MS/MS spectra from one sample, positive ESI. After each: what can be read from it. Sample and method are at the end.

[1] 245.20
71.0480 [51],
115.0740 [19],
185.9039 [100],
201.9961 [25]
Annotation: Likely inorganic or metal-containing ion. A better scan would help confirm this. Eluted at 373 s.

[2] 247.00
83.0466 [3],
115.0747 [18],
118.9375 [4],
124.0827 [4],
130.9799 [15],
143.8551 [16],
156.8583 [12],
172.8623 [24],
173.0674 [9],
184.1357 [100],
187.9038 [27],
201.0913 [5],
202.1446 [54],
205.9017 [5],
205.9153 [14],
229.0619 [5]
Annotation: Likely inorganic or metal-containing ion. A better scan would help confirm this. Eluted at 373 s.

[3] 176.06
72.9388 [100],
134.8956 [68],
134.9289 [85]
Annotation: Likely inorganic or metal-containing ion. A better scan would help confirm this. Eluted at 373 s.

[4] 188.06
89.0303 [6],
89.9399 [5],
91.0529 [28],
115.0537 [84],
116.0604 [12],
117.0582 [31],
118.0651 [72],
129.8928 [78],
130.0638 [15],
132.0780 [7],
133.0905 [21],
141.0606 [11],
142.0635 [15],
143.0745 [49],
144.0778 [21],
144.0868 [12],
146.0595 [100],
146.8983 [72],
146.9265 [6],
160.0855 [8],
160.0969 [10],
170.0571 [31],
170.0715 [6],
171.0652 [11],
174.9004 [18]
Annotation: Likely inorganic or metal-containing ion. A better scan would help confirm this. Eluted at 373 s.

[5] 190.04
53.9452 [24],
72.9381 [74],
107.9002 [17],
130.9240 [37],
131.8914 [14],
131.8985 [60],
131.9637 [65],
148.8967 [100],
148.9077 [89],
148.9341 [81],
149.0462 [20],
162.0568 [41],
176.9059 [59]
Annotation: Likely inorganic or metal-containing ion. A better scan would help confirm this. Eluted at 374 s.

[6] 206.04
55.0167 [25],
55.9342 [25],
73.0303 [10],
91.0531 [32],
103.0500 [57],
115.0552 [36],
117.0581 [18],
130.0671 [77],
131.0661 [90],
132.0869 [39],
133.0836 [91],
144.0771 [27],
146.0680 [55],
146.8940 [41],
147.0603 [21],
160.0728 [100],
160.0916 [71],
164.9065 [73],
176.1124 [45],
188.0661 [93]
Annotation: Unknown. Eluted at 374 s.

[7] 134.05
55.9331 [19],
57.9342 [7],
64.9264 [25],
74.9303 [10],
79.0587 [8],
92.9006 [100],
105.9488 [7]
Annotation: Likely inorganic or metal-containing ion. Eluted at 374 s.

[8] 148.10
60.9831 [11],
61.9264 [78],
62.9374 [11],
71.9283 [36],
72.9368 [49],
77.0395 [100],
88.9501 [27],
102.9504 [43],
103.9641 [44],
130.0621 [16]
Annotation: Likely inorganic or metal-containing ion. A better scan would help confirm this. Eluted at 374 s.

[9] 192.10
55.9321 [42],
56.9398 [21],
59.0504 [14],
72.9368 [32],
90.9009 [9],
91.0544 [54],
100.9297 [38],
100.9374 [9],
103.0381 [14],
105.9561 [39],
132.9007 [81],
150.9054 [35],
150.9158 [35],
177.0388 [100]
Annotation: Likely inorganic or metal-containing ion. A better scan would help confirm this. Eluted at 374 s.

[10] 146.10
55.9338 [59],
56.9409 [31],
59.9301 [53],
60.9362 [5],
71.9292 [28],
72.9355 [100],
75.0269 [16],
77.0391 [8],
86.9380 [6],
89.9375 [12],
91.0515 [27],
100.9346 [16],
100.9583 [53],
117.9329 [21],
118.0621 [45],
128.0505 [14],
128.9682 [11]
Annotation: Likely inorganic or metal-containing ion. Eluted at 374 s.

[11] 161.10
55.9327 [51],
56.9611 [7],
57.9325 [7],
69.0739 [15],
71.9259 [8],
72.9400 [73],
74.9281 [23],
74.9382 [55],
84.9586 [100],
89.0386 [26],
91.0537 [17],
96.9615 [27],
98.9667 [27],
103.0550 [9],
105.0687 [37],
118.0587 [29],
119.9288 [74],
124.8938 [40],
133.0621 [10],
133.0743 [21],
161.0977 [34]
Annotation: Likely inorganic or metal-containing ion. A better scan would help confirm this. Eluted at 374 s.

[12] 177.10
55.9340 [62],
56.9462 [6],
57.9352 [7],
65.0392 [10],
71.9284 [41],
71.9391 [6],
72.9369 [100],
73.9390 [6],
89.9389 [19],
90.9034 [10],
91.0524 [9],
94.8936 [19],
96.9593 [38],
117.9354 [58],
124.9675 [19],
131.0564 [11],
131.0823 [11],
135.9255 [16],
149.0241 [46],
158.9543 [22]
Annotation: Likely inorganic or metal-containing ion. Eluted at 374 s.

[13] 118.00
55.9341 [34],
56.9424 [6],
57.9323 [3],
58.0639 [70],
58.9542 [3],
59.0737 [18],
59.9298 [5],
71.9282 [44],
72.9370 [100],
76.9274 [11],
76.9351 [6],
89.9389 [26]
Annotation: Likely inorganic or metal-containing ion. Eluted at 375 s.

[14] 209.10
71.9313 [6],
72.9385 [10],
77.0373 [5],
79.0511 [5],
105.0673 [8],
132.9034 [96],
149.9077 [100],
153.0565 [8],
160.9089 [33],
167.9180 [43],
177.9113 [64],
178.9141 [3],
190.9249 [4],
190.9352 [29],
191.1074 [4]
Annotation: Likely inorganic or metal-containing ion. Eluted at 375 s.

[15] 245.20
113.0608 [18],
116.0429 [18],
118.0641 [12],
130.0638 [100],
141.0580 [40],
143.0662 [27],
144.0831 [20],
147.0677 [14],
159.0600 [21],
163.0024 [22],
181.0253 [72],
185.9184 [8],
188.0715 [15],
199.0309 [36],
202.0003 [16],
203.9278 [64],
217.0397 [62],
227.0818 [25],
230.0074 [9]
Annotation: Likely inorganic or metal-containing ion. A better scan would help confirm this. Eluted at 375 s.

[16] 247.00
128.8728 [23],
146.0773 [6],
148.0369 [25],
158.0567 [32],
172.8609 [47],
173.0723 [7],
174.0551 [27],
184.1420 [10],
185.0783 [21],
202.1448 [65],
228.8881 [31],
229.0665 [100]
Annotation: Likely inorganic or metal-containing ion. A better scan would help confirm this. Eluted at 375 s.

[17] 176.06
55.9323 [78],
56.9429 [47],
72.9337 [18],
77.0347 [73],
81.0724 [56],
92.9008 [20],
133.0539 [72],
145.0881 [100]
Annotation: Likely inorganic or metal-containing ion. A better scan would help confirm this. Eluted at 376 s.

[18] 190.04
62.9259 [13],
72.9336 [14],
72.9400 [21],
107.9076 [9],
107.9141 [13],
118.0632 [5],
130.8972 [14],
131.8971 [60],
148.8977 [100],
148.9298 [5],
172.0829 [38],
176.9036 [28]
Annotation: Likely inorganic or metal-containing ion. Eluted at 376 s.

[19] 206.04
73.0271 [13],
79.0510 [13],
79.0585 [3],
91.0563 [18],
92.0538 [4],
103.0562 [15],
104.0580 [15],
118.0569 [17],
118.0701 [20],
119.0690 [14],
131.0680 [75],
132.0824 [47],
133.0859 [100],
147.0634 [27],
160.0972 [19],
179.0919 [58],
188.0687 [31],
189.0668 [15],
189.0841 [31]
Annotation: Unknown. Eluted at 376 s.

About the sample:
Source: Mus musculus
Instrument: ABI Sciex 5600 TripleTOF
Preparation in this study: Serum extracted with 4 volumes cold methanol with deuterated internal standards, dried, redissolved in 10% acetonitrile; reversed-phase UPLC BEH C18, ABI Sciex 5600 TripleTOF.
Material: serum
Genotype: wild type
Treatment: PCB126
Sample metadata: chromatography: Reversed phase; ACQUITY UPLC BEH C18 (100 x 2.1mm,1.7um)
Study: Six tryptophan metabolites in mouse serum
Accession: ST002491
